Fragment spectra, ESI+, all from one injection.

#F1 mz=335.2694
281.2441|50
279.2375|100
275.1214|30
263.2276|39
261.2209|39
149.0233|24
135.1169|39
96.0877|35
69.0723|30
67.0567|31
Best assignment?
Tentative composition C18H37O5+. What was isolated is the M+2 isotope of that ion. Elutes at 1299 s.

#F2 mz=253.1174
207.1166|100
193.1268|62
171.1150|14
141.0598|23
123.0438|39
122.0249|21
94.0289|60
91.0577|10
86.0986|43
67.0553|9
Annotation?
Low-mass fragments fit 67.0553 C5H7+. No confident formula. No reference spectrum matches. Elutes at 1268 s.

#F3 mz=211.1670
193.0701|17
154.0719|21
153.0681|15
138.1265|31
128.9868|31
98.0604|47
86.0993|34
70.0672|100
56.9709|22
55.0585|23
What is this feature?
Tentative composition C13H23O2+. The call may need more than this one scan. Some main peaks are unassigned, so the spectrum may be mixed. Elutes at 1291 s.

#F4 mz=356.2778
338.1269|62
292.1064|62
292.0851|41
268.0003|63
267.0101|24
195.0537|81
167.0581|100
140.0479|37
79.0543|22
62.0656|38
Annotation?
Tentative composition C20H38NO4+. A better scan would help confirm this. Elutes at 1279 s.

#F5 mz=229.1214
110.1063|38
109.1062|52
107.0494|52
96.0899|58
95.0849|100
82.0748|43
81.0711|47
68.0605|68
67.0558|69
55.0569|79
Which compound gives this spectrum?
No confident formula. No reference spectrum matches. Elutes at 1308 s.

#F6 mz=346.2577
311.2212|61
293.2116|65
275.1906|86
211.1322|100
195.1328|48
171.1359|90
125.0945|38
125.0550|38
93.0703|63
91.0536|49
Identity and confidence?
Tentative composition C18H36NO5+. Some main peaks are unassigned, so the spectrum may be mixed. Elutes at 1307 s.

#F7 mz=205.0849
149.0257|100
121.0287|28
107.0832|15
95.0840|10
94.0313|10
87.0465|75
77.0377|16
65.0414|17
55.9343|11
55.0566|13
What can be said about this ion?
Ion formula C12H13O3+; adduct and structure open. Some main peaks are unassigned, so the spectrum may be mixed. Elutes at 1297 s.

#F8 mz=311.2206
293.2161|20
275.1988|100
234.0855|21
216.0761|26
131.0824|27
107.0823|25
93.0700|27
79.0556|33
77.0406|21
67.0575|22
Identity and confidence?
Likely formula C18H30O4 ([M+H]+, ion C18H31O4+). Some main peaks are unassigned, so the spectrum may be mixed. Elutes at 1279 s.

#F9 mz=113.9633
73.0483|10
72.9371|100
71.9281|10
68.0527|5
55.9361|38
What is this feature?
Likely inorganic or metal-containing ion. Confidence 0.80. Elutes at 1297 s.

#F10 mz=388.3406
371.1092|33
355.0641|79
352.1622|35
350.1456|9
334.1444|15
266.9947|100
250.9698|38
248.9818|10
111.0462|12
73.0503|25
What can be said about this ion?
Likely siloxane background ion. Confidence 0.95. Elutes at 1304 s.

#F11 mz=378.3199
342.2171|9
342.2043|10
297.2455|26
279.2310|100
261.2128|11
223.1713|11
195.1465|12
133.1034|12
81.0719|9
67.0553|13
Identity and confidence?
Tentative composition C20H44NO5+. Confidence 0.59. Elutes at 1288 s.
Fragment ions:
- 67.0553 C5H7+
- 279.2310 C18H31O2+ (loss of C2H13NO3)

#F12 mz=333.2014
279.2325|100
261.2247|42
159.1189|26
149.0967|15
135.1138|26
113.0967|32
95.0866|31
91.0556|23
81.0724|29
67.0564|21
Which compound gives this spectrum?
Ion formula C18H30NaO4+; adduct and structure open. Another ion of the same compound would help confirm this. Some main peaks are unassigned, so the spectrum may be mixed. Elutes at 1279 s.

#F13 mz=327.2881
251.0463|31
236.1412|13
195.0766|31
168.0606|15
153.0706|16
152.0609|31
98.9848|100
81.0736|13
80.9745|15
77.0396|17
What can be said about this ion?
Low-mass fragments fit 77.0396 C6H5+. No confident formula. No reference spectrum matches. Elutes at 1293 s.

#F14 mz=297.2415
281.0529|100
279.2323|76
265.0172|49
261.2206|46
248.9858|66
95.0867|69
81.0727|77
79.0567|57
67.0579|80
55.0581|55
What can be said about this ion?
Ion formula C18H33O3+; adduct and structure open. Some main peaks are unassigned, so the spectrum may be mixed. Elutes at 1288 s.

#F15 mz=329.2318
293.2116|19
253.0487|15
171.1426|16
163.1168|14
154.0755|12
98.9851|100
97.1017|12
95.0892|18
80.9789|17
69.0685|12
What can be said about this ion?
Tentative composition C18H33O5+. Another ion of the same compound would help confirm this. Some main peaks are unassigned, so the spectrum may be mixed. Elutes at 1309 s.

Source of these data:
Source given for the study: vinegar
Mass spectrometer: Agilent 5977B,  TripleTOF5600
Material: commercial vinegar
Title: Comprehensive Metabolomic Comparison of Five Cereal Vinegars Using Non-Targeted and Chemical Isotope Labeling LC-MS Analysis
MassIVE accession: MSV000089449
